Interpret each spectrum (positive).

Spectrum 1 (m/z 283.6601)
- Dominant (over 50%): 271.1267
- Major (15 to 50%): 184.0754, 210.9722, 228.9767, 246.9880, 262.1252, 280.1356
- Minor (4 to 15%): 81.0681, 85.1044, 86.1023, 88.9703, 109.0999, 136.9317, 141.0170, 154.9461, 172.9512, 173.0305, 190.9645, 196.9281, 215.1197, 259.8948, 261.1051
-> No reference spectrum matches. No formula scored well. It comes off at 482 s.

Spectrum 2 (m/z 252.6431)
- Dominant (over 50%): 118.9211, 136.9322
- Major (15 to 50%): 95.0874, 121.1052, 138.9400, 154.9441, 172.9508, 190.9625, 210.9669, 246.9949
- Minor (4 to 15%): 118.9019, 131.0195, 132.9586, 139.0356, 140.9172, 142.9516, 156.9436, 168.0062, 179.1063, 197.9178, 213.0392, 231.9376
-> Likely inorganic or metal-containing ion. It comes off at 477 s.

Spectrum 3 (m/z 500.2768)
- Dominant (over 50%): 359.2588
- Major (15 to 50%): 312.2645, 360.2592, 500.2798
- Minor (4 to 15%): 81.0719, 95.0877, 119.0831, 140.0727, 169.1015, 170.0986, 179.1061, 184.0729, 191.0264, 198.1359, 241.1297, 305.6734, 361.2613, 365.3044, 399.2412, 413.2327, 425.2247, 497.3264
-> Tentative composition C25H43NO7P+. It comes off at 404 s.

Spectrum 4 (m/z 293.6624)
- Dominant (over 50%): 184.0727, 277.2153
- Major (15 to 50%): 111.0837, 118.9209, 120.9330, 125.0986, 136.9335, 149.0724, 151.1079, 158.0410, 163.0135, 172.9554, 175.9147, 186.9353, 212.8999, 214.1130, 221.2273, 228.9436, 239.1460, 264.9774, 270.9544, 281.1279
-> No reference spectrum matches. No formula scored well. It comes off at 485 s.

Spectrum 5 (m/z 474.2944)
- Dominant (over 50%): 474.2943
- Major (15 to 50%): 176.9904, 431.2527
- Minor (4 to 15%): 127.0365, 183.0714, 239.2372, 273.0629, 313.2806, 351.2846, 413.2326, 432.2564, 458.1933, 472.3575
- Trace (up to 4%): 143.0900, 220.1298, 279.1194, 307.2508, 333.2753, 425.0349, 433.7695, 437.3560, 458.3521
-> Tentative composition C22H46NNaO6P+. A better scan would help confirm this. It comes off at 492 s.

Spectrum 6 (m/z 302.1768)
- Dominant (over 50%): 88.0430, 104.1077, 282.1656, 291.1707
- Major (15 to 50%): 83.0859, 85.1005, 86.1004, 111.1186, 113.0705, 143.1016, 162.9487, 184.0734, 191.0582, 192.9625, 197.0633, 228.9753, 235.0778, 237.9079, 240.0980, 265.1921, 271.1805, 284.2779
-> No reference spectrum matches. No formula scored well. By mass alone: 104.1077 C5H14NO+, 83.0859 C6H11+. Often a marker: 104.1077 (choline); isomers are possible. It comes off at 498 s.

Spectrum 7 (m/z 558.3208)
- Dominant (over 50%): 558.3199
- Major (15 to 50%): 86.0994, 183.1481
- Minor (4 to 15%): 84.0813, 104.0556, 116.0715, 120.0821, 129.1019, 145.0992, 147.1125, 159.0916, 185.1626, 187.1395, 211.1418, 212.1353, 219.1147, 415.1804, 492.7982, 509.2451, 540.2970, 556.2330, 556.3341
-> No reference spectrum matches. No formula scored well. By mass alone: 116.0715 C5H10NO2+, 84.0813 C5H10N+. Often a marker: 84.0813 (lysine or pipecolate immonium); isomers are possible. It comes off at 233 s.

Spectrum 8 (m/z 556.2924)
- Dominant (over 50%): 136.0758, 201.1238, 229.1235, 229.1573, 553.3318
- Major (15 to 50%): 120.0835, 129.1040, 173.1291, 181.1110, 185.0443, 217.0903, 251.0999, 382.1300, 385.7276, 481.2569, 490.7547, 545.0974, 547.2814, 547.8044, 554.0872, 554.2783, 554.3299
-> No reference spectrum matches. No formula scored well. By mass alone: 173.1291 C8H17N2O2+, 136.0758 C8H10NO+. Often a marker: 136.0758 (tyrosine immonium); isomers are possible. It comes off at 251 s.

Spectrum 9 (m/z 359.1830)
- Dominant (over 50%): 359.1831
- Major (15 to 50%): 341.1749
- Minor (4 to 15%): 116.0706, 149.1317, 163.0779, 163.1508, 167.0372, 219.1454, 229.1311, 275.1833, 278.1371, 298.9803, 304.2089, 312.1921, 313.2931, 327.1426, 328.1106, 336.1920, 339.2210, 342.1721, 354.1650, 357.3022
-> Tentative composition C19H28NaO5+. It comes off at 336 s.

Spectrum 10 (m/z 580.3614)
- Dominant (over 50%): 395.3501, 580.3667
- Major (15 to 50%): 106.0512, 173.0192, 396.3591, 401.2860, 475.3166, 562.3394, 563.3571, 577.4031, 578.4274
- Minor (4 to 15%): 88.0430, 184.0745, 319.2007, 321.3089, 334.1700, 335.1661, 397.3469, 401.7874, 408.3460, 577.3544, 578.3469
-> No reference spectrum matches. No formula scored well. It comes off at 588 s.

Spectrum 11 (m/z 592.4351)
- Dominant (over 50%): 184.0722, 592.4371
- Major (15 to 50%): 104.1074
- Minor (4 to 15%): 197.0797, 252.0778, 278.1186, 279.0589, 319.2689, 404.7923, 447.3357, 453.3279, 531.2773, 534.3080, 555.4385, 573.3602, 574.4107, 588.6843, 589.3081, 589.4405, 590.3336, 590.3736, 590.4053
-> Tentative composition C31H63NO7P+. It comes off at 602 s.

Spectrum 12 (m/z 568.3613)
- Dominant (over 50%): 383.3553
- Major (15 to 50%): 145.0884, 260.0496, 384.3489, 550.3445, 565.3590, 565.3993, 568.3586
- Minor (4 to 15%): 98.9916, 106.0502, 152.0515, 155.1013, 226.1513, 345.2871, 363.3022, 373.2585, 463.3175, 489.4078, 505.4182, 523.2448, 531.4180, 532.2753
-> Tentative composition C27H55NO9P+. It comes off at 613 s.

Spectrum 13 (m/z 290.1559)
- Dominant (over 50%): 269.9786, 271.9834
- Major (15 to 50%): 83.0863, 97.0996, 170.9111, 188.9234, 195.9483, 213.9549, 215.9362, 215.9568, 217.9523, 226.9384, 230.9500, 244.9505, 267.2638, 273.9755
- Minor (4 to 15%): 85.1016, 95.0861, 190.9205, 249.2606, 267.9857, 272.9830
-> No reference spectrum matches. No formula scored well. By mass alone: 95.0861 C7H11+, 85.1016 C6H13+, 83.0863 C6H11+. It comes off at 503 s.

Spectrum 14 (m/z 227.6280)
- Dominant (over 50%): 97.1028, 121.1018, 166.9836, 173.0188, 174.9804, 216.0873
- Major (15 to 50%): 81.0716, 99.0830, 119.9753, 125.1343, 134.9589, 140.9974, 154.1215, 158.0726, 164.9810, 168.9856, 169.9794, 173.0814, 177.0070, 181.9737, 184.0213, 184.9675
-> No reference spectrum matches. No formula scored well. It comes off at 594 s.

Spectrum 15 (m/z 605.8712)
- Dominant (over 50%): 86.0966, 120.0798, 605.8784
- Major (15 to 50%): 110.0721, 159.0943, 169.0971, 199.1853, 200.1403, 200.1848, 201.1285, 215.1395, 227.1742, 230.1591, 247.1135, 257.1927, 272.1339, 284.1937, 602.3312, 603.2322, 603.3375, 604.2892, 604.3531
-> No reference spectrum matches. No formula scored well. By mass alone: 110.0721 C5H8N3+, 86.0966 C5H12N+. Often a marker: 110.0721 (histidine immonium), 86.0966 (leucine or isoleucine immonium); isomers are possible. It comes off at 238 s.

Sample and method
Source: Mus musculus
MS platform: maXis
Preparation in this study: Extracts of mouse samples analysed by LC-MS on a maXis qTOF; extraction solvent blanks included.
Model: MUP-uPA
Genotype: wild type
Data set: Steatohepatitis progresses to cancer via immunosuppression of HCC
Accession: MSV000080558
